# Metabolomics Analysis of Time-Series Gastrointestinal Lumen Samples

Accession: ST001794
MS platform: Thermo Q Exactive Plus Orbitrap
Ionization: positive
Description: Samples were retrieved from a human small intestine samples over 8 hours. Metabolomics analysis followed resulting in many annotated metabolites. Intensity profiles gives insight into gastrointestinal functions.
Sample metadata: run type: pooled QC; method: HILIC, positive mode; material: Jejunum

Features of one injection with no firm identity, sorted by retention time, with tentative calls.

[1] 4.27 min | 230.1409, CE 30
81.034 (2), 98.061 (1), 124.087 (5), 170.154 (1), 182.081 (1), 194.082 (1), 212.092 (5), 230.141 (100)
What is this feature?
Composition C12H16N5+; not identified further. A better scan would help confirm this.

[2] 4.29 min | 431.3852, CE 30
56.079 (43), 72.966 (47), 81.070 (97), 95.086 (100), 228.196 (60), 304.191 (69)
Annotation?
Ion formula probably C24H51N2O4+. A better scan would help confirm this. Estimated probability 0.77.
Peaks: m/z 81.070 C6H9+ | m/z 95.086 C7H11+ | m/z 228.196 C13H26NO2+

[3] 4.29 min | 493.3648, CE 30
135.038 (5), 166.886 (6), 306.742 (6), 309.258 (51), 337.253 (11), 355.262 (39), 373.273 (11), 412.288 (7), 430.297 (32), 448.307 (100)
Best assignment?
C28H49N2O5+; most likely C28H45NO5 as [M+NH4]+. No structure assigned. Estimated probability 0.79.
Peaks: m/z 430.297 C26H40NO4+ loss of C2H9NO | m/z 448.307 C26H42NO5+ loss of C2H7N

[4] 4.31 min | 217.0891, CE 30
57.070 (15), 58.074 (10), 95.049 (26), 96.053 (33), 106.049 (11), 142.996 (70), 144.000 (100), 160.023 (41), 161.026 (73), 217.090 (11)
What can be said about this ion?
Likely magnesium adduct ion: MgC4H16N3O4Na+. Estimated probability 0.55.

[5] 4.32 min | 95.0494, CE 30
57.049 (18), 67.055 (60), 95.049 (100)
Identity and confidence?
[M+H]+ of C6H6O; best candidate, uncertain: Phenol, Oc1ccccc1. A better scan would help confirm this. Estimated probability 0.64.
Candidates for C6H6O [M+H]+, with the chance of each: 0.64 Phenol, Oc1ccccc1 | 0.03 bicyclo[2.2.0]hex-5-en-2-one, O=C1CC2C=CC12 | 0.33 something else
Peaks: m/z 67.055 C5H7+ loss of CO | m/z 95.049 precursor

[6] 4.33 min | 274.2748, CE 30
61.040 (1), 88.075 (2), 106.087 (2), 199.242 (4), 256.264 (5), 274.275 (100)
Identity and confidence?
Tentatively Lauryldiethanolamine, CCCCCCCCCCCCN(CCO)CCO or a related isomer (C16H35NO2, [M+H]+). Estimated probability 0.51.
Candidates, with the chance of each: 0.51 Lauryldiethanolamine, CCCCCCCCCCCCN(CCO)CCO as [M+H]+ | 0.04 Palmitic acid, CCCCCCCCCCCCCCCC(=O)O as [M+NH4]+ | 0.45 something else
Peaks: m/z 88.075 C4H10NO+ loss of C12H26O | m/z 106.087 C4H12NO2+ loss of C12H24 | m/z 199.242 C14H31+ loss of C2H5NO2 | m/z 256.264 C16H34NO+ loss of H2O | m/z 274.275 precursor

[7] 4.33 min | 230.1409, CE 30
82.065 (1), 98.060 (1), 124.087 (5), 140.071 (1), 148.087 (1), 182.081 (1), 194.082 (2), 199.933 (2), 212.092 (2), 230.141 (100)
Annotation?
Composition C12H16N5+; not identified further. A better scan would help confirm this.

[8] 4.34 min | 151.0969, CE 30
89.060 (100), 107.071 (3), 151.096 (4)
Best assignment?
C6H15O4+; most likely C6H14O4 as [M+H]+. No structure assigned. Estimated probability 0.77.
Candidates for C6H14O4 [M+H]+, with the chance of each: 0.41 Triethylene glycol, OCCOCCOCCO | 0.59 something else
Peaks: m/z 89.060 C4H9O2+ loss of C2H6O2 | m/z 151.096 precursor
